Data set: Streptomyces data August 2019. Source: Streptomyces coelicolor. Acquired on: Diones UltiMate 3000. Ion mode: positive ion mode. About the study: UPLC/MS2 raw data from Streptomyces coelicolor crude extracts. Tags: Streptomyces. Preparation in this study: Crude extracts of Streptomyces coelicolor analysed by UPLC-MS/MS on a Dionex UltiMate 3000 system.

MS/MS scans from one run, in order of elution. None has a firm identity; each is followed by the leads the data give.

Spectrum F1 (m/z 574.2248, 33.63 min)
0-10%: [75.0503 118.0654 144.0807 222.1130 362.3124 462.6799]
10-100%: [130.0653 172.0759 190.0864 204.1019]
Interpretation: Low-mass fragments fit 144.0807 C10H10N+, 130.0653 C9H8N+, 118.0654 C8H8N+. Often a marker: 130.0653 (indole methylene); isomers are possible. Candidate ion formulas, none certain: C36H32NO6+ (82% of fragment height); C22H37N3NaO13+ (82% of fragment height).

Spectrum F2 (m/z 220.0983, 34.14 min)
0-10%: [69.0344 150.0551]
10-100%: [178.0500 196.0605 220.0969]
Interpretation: Tentative composition C12H14NO3+.

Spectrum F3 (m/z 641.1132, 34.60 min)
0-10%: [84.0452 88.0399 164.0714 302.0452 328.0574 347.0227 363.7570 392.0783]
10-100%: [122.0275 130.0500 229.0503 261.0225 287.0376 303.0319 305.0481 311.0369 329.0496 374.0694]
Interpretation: Low-mass fragments fit 130.0500 C5H8NO3+, 88.0399 C3H6NO2+, 84.0452 C4H6NO+.

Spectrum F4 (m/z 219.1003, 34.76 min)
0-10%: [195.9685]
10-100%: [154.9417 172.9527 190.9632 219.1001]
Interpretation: Reads as inorganic or metal-containing ion.

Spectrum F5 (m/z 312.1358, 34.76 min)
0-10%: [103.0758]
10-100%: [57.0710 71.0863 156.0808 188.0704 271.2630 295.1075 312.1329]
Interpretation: Neutral losses: NH3 to 295.1075. Low-mass fragments fit 156.0808 C11H10N+, 103.0758 C5H11O2+, 71.0863 C5H11+.

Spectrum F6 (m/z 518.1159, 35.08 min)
0-10%: [105.0769 456.1156 458.0928 [C22H20NO8S+ (C2H4O2 lost)] 464.0827 [C24H18NO7S+ (3 H2O lost)] 487.2158 518.1124 [C24H24NO10S+ precursor]]
10-100%: [430.0966 [C21H20NO7S+ (C3H4O3 lost)] 440.0827 [C22H18NO7S+ (C2H6O3 lost)] 454.0996 482.0907 [C24H20NO8S+ (2 H2O lost)] 500.1013 [C24H22NO9S+ (H2O lost)]]
Interpretation: Tentative composition C24H24NO10S+.

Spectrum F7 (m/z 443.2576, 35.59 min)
0-10%: [92.0501 [C6H6N+] 109.0765 [C6H9N2+] 189.1635 [C14H21+] 203.1802 [C15H23+] 229.1584 [C16H21O+] 231.1743 [C16H23O+] 257.1530 [C17H21O2+] 275.1649 [C17H23O3+] 289.1805 [C18H25O3+] 293.1756 [C17H25O4+] 347.2116 [C23H27N2O+ (C2H8O4 lost)] 365.2220 [C23H29N2O2+ (C2H6O3 lost)] 425.2441 [C25H33N2O4+ (H2O lost)]]
10-100%: [135.0554 [C7H7N2O+] 163.0502 [C8H7N2O2+] 177.0660 [C9H9N2O2+] 195.0766 [C9H11N2O3+] 443.2543 [C25H35N2O5+ precursor]]
Interpretation: Likely formula C25H34N2O5 ([M+H]+, ion C25H35N2O5+).

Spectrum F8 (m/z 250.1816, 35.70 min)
0-10%: [81.0706 [C6H9+] 109.1016 [C8H13+] 110.0604 [C6H8NO+] 121.1016 [C9H13+] 135.1171 [C10H15+] 149.1325 [C11H17+] 153.1282 [C10H17O+ (C5H7NO lost)] 164.1068 [C10H14NO+ (C5H10O lost)] 187.1486 [C14H19+ (CH5NO2 lost)] 189.1642 [C14H21+ (CH3NO2 lost)] 203.9383 204.1748 [C14H22N+ (CH2O2 lost)] 205.1949 222.1857 [C14H24NO+ (CO lost)] 226.9544]
10-100%: [232.1698 [C15H22NO+ (H2O lost)] 233.1902 250.1802 [C15H24NO2+ precursor]]
Interpretation: Likely formula C15H23NO2 ([M+H]+, ion C15H24NO2+).

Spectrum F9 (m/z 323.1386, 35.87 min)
0-10%: [53.0828 80.0508 96.1306 279.1698 295.8745 305.1510]
10-100%: [136.1125 [C9H14N+] 263.1156 [C15H16N2NaO+ (C2H4O2 lost)] 323.1365 [C17H20N2NaO3+ precursor]]
Interpretation: Tentative composition C17H20N2NaO3+.

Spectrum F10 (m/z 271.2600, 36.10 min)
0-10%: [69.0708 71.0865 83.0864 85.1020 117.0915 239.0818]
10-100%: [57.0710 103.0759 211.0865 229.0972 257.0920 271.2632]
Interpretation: Low-mass fragments fit 71.0865 C5H11+, 69.0708 C5H9+, 57.0710 C4H9+.

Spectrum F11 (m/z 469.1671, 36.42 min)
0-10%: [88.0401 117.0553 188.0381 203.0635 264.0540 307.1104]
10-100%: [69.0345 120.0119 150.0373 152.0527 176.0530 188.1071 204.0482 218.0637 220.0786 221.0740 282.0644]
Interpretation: Low-mass fragments fit 117.0553 C5H9O3+, 88.0401 C3H6NO2+, 69.0345 C4H5O+. Candidate ion formulas, none certain: C21H29N2O8S+ (100% of fragment height).

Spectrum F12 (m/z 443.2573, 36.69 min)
0-10%: [95.0863 [C7H11+] 223.1698 [C14H23O2+]]
10-100%: [175.0868 [C10H11N2O+] 203.0823 [C11H11N2O2+] 443.2557 [C25H35N2O5+ precursor]]
Interpretation: Tentative composition C25H35N2O5+.

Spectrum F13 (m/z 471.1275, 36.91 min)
0-10%: [84.0451 [C4H6NO+] 130.0501 [C5H8NO3+] 168.0478 [C8H10NOS+] 218.0638 [C12H12NOS+]]
10-100%: [69.0344 [C4H5O+] 76.0224 [C2H6NS+] 118.0325 [C4H8NOS+] 144.0479 [C6H10NOS+] 146.0271 [C5H8NO2S+] 150.0373 [C8H8NS+] 162.0583 [C6H12NO2S+] 186.0583 [C8H12NO2S+] 190.0534 [C7H12NO3S+] 204.0690 [C8H14NO3S+] 240.0689 [C11H14NO3S+] 262.0897 [C14H16NO2S+] 266.0483 [C12H12NO4S+] 308.0952 [C15H18NO4S+]]
Interpretation: Likely formula C20H26N2O7S2 ([M+H]+, ion C20H27N2O7S2+).

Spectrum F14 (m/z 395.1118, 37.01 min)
0-10%: [112.0398 [C5H6NO2+] 130.0502 [C5H8NO3+] 162.0220 [C5H8NO3S+] 165.0609 198.0404 [C9H12NS2+] 218.0634 [C12H12NOS+] 219.0714 222.0410 [C11H12NS2+] 267.0620 [C12H15N2OS2+]]
10-100%: [69.0345 [C4H5O+] 196.0251 [C9H10NS2+] 233.0870 [C13H15NOS+•] 234.0946 [C13H16NOS+] 250.0355 [C12H12NOS2+] 264.0514 [C13H14NOS2+] 266.0667 [C13H16NOS2+]]
Interpretation: Likely formula C18H22N2O4S2 ([M+H]+, ion C18H23N2O4S2+).

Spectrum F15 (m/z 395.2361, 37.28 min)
0-10%: [69.0344 [C4H5O+] 150.0372 172.0759 [C11H10NO+] 176.0532 204.0476 208.0277 284.2010 [C19H26NO+] 323.2477 [C22H31N2+ (C2O3 lost)] 333.2326 [C23H29N2+ (CH2O3 lost)] 334.2164 [C23H28NO+ (CH3NO2 lost)] 367.2361 377.2227 [C24H29N2O2+ (H2O lost)]]
10-100%: [349.2272 [C23H29N2O+ (CH2O2 lost)] 351.2430 [C23H31N2O+ (CO2 lost)] 395.2328 [C24H31N2O3+ precursor]]
Interpretation: Tentative composition C24H31N2O3+.

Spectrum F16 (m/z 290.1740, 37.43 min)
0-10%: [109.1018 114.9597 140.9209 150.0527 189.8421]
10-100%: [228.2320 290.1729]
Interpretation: Likely formula C15H25NO3 ([M+Na]+, ion C15H25NNaO3+).

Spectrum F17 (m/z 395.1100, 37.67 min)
0-10%: [112.0399 [C5H6NO2+] 162.0222 [C5H8NO3S+] 204.0481 [C11H10NOS+] 208.0276 220.0800 [C12H14NOS+] 267.0616 [C12H15N2OS2+] 349.2258]
10-100%: [69.0345 [C4H5O+] 150.0374 [C8H8NS+] 176.0533 [C10H10NS+] 196.0251 [C9H10NS2+] 218.0639 [C12H12NOS+] 233.0869 [C13H15NOS+•] 234.0953 [C13H16NOS+] 250.0354 [C12H12NOS2+] 264.0510 [C13H14NOS2+] 266.0669 [C13H16NOS2+] 351.2428]
Interpretation: Likely formula C18H22N2O4S2 ([M+H]+, ion C18H23N2O4S2+). This scan alone may not settle the call.

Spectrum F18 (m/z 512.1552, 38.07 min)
10-100%: [69.0345 [C4H5O+] 76.0225 [C2H6NS+] 118.0325 [C4H8NOS+] 130.0502 [C5H8NO3+] 144.0479 [C6H10NOS+] 146.0272 [C5H8NO2S+] 150.0374 [C8H8NS+] 152.0530 [C8H10NS+] 162.0221 [C5H8NO3S+] 176.0531 [C10H10NS+] 188.1071 [C12H14NO+] 190.0535 [C7H12NO3S+] 204.0482 [C11H10NOS+] 204.0693 [C8H14NO3S+] 220.0793 [C12H14NOS+] 221.0744 [C11H13N2OS+] 263.0850 281.0953]
Interpretation: Tentative composition C22H30N3O7S2+.

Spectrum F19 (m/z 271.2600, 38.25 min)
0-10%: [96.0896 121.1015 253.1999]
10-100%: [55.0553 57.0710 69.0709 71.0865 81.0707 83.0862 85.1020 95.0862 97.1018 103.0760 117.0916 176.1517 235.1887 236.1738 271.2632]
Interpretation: Low-mass fragments fit 71.0865 C5H11+, 69.0709 C5H9+, 55.0553 C4H7+.

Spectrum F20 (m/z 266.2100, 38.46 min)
0-10%: [69.0345 [C4H5O+] 109.0288 [C6H5O2+] 113.0963 [C7H13O+] 121.1017 [C9H13+] 147.1169 [C11H15+] 220.1690 [C14H22NO+ (C2H6O lost)]]
10-100%: [81.0708 [C6H9+] 85.1020 [C6H13+] 95.0862 [C7H11+] 122.0604 [C7H8NO+] 203.1801 [C15H23+ (CH5NO2 lost)] 210.1854 [C13H24NO+ (C3H4O lost)] 221.1536 [C14H21O2+ (C2H7N lost)] 230.1543 238.1798 [C14H24NO2+ (C2H4 lost)] 248.1639 248.2009 [C16H26NO+ (H2O lost)] 266.2117 [C16H28NO2+ precursor]]
Interpretation: Tentative composition C16H28NO2+.

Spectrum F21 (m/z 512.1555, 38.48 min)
10-100%: [69.0344 [C4H5O+] 76.0224 [C2H6NS+] 118.0325 [C4H8NOS+] 130.0501 [C5H8NO3+] 144.0479 [C6H10NOS+] 146.0272 [C5H8NO2S+] 150.0374 [C8H8NS+] 152.0529 [C8H10NS+] 162.0221 [C5H8NO3S+] 162.0583 [C6H12NO2S+] 176.0529 [C10H10NS+] 188.1071 [C12H14NO+] 204.0482 [C11H10NOS+] 204.0693 [C8H14NO3S+] 220.0792 [C12H14NOS+] 221.0745 [C11H13N2OS+] 263.0848 281.0954]
Interpretation: Tentative composition C22H30N3O7S2+.

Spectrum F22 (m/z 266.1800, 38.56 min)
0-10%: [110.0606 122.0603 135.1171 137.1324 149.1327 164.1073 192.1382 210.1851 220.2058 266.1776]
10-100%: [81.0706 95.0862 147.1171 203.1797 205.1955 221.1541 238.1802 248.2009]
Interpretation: Not annotated.

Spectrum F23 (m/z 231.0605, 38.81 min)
10-100%: [88.0223 [C3H6NS+] 144.0445 [C9H6NO+ (C3H5NS lost)] 231.0587 [C12H11N2OS+ precursor]]
Interpretation: Likely formula C12H10N2OS ([M+H]+, ion C12H11N2OS+).

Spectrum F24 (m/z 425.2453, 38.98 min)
0-10%: [107.9271 140.0682 174.0559 [C10H8NO2+] 175.0865 [C10H11N2O+] 202.0498 [C11H8NO3+] 330.0657 365.2229 [C23H29N2O2+ (C2H4O2 lost)] 375.2075 [C24H27N2O2+ (CH6O2 lost)] 393.2193 [C24H29N2O3+ (CH4O lost)] 407.2321 [C25H31N2O3+ (H2O lost)]]
10-100%: [177.0662 [C9H9N2O2+] 206.1176 [C12H16NO2+] 425.2440 [C25H33N2O4+ precursor]]
Interpretation: Likely formula C25H32N2O4 ([M+H]+, ion C25H33N2O4+).

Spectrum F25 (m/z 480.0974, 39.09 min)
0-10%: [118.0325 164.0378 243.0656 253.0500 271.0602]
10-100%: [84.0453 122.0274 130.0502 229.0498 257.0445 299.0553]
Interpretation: Candidate ion formulas, none certain: C21H22NO10S+ (100% of fragment height). If C21H22NO10S+: peaks explained: 299.0553 C16H11O6+, 271.0602 C15H11O5+, 257.0445 C14H9O5+, 253.0500 C15H9O4+, 243.0656 C14H11O4+, 229.0498 C13H9O4+, 164.0378 C5H10NO3S+.
